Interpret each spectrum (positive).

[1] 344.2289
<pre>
• 58.9427: 7%
• 89.0605: 100% "C4H9O2+"
• 97.1022: 8% "C7H13+"
• 133.0860: 73% "C6H13O3+"
• 191.1180: 10%
• 219.1376: 9%
• 230.2584: 8%
</pre>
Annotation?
[M+NH4]+ of C14H30O8; best candidate, uncertain: heptaethylene glycol, OCCOCCOCCOCCOCCOCCOCCO. Retention time: 17.9 min.
Candidates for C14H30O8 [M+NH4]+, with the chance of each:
  heptaethylene glycol, OCCOCCOCCOCCOCCOCCOCCO: 0.66
  none of these: 0.34

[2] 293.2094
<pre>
• 57.0707: 3% "C4H9+"
• 71.0862: 5% "C5H11+"
• 81.0710: 5% "C6H9+"
• 89.0602: 8%
• 90.0642: 3%
• 95.0857: 7% "C7H11+"
• 105.0706: 3% "C8H9+"
• 109.1018: 6% "C8H13+"
• 119.0858: 4% "C9H11+"
• 123.0809: 4% "C8H11O+"
• 133.1019: 4% "C10H13+"
• 135.0587: 4%
• 147.1177: 4% "C11H15+"
• 149.0238: 27%
• 203.1088: 5%
• 221.1167: 17% "C11H18NaO3+ loss of C5H12"
• 293.2097: 100% "C16H30NaO3+ (precursor)"
</pre>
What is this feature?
Likely formula C16H30O3 ([M+Na]+, ion C16H30NaO3+). Class: Fatty Acyls. This ion alone may not settle the call. Retention time: 17.4 min.

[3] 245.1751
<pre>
• 57.0709: 14% "C4H9+"
• 87.0448: 28% "C4H7O2+"
• 115.0395: 100% "C5H7O3+"
• 133.0502: 4% "C5H9O4+"
</pre>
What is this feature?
Likely formula C13H24O4 ([M+H]+, ion C13H25O4+). Class: Fatty Acyls. Retention time: 17.4 min.

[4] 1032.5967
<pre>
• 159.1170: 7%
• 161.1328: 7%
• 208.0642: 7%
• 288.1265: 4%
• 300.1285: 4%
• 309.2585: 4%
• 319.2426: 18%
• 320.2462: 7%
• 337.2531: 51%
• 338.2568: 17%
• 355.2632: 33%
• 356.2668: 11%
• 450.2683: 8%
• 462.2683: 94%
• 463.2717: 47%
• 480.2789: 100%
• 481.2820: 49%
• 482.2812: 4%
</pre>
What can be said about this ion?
Ion formula C52H91N2O14S2+; adduct and structure open. What was isolated is the M+1 isotope of that ion. Retention time: 17.5 min.

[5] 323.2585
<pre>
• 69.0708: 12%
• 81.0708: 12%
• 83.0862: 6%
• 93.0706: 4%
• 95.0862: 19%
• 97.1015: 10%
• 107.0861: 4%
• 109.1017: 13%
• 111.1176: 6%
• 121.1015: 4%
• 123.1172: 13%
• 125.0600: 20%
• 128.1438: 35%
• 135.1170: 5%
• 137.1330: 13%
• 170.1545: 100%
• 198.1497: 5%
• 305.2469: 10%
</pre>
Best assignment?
Tentative composition C20H35O3+. Much of the strong signal is not assigned to this ion. Retention time: 17.5 min.

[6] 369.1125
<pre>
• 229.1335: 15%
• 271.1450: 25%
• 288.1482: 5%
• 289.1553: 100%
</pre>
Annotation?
Precursor loses SO3 to 289.1553. Tentative formulas, best first: C16H21N2O6S+ (score 0.49, explains 89%). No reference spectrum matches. Retention time: 17.6 min.

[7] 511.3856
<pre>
• 57.0710: 9% "C4H9+"
• 71.0864: 18% "C5H11+"
• 73.0655: 3%
• 85.1018: 18% "C6H13+"
• 89.0605: 73% "C4H9O2+"
• 117.0921: 3%
• 126.0225: 6%
• 133.0867: 22% "C6H13O3+"
• 373.2772: 5%
• 413.2672: 100%
• 414.2727: 12%
</pre>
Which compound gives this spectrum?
Likely formula C26H54O9 ([M+H]+, ion C26H55O9+). Class: Organooxygen compounds. This scan alone may not settle the call. Retention time: 17.2 min.
Candidates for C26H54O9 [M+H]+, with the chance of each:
  CCCCCCCCCCOCCOCCOCCOCCOCCOCCOCCOCCO: 0.49
  none of these: 0.51

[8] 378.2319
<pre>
• 69.0707: 8% "C5H9+"
• 81.0706: 8% "C6H9+"
• 83.0864: 5% "C6H11+"
• 95.0861: 13% "C7H11+"
• 109.1015: 7% "C8H13+"
• 119.0859: 4% "C9H11+"
• 121.1012: 7% "C9H13+"
• 126.0224: 100% "C2H8NO3S+"
• 137.1335: 4% "C10H17+"
• 147.1174: 4% "C11H15+"
• 161.1326: 5% "C12H17+"
• 217.1947: 5%
• 222.0801: 7% "C8H16NO4S+"
• 234.0802: 5% "C9H16NO4S+"
• 235.2057: 5% "C16H27O+"
• 277.2194: 4% "C15H33O2S+"
• 278.2213: 5%
• 360.2220: 49% "C18H34NO4S+ loss of H2O"
</pre>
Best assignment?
Tentative composition C18H36NO5S+. Retention time: 17.9 min.

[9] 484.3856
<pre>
• 71.0864: 18% "C5H11+"
• 73.0655: 4%
• 83.0860: 3%
• 85.1019: 27% "C6H13+"
• 89.0604: 100% "C4H9O2+"
• 98.9848: 9%
• 133.0863: 60% "C6H13O3+"
• 177.1132: 16% "C8H17O4+"
• 229.2168: 3%
• 277.2162: 3%
</pre>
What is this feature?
[M+NH4]+ of C24H50O8; a weak lead is CCCCCCCCCCOCCOCCOCCOCCOCCOCCOCCO or something close to it. Class: Organooxygen compounds. Retention time: 17.2 min.
Candidates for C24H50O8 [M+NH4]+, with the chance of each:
  CCCCCCCCCCOCCOCCOCCOCCOCCOCCOCCO: 0.65
  none of these: 0.35

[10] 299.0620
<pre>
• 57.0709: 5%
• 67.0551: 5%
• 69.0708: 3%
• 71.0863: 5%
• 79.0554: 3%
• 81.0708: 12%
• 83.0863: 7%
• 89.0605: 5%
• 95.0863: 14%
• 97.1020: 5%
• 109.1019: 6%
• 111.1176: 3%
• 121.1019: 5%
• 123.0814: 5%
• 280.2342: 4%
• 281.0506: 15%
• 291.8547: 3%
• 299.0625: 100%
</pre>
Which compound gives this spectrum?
Small ions: 97.1020 C7H13+, 95.0863 C7H11+, 89.0605 C4H9O2+, 83.0863 C6H11+, 81.0708 C6H9+, 79.0554 C6H7+, 71.0863 C5H11+, 69.0708 C5H9+, 67.0551 C5H7+, 57.0709 C4H9+. No formula scored well. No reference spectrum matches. Retention time: 18.0 min.

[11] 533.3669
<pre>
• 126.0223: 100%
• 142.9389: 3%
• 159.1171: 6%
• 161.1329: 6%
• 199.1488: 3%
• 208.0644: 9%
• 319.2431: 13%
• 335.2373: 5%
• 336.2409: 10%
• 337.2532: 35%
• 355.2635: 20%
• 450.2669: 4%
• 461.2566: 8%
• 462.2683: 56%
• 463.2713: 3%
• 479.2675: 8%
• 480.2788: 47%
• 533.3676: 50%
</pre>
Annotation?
Ion formula C26H54NaO9+; adduct and structure open. This ion alone may not settle the call. Much of the strong signal is not assigned to this ion. Retention time: 17.2 min.

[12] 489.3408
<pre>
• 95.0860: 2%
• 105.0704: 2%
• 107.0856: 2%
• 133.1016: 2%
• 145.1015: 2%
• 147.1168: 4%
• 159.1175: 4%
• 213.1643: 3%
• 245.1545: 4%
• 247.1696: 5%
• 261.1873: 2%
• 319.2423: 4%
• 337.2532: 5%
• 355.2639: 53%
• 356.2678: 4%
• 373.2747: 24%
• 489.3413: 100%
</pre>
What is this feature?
Tentative composition C29H46NO5+. What was isolated is the M+1 isotope of that ion. Retention time: 17.2 min.

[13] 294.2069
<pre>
• 57.0708: 11% "C4H9+"
• 67.0551: 11% "C5H7+"
• 71.0864: 24% "C5H11+"
• 81.0707: 24% "C6H9+"
• 91.0547: 8% "C7H7+"
• 93.0707: 25% "C7H9+"
• 95.0863: 25% "C7H11+"
• 99.0811: 35% "C6H11O+"
• 107.0861: 19% "C8H11+"
• 109.1018: 11% "C8H13+"
• 121.1017: 36% "C9H13+"
• 135.1172: 35% "C10H15+"
• 161.0966: 19% "C11H13O+"
• 179.1435: 100% "C12H19O+"
• 203.1068: 48%
• 221.1178: 88% "C13H17O3+ loss of C4H11N"
• 259.2055: 9%
• 277.2164: 43%
</pre>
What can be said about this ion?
Likely formula C17H24O3 ([M+NH4]+, ion C17H28NO3+). Retention time: 17.5 min.

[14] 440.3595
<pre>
• 57.0709: 15% "C4H9+"
• 71.0864: 24% "C5H11+"
• 73.0655: 4%
• 85.1018: 26% "C6H13+"
• 89.0604: 100% "C4H9O2+"
• 133.0862: 41% "C6H13O3+"
• 177.1124: 10% "C8H17O4+"
</pre>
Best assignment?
[M+NH4]+ of C22H46O7; a weak lead is CCCCCCCCCCOCCOCCOCCOCCOCCOCCO or something close to it. Class: Organooxygen compounds. Retention time: 17.2 min.
Candidates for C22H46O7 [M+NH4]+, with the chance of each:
  CCCCCCCCCCOCCOCCOCCOCCOCCOCCO: 0.62
  CC(C)CCCCCCCOCCOCCOCCOCCOCCOCCO: 0.06
  none of these: 0.32

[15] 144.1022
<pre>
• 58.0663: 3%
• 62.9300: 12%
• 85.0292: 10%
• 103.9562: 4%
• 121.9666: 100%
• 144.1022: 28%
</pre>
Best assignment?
Tentative composition C7H14NO2+. Much of the strong signal is not assigned to this ion. Retention time: 18.1 min.

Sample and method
Sample origin: Mus musculus
Mass spectrometer: Q-Exactive
Study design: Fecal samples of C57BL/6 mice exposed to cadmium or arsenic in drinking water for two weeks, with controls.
Method: nanoLC Q-Exactive positive DDA
Time: 2 weeks exposure
Strain: C57BL/6
Medium: drinking water
Material: feces
Data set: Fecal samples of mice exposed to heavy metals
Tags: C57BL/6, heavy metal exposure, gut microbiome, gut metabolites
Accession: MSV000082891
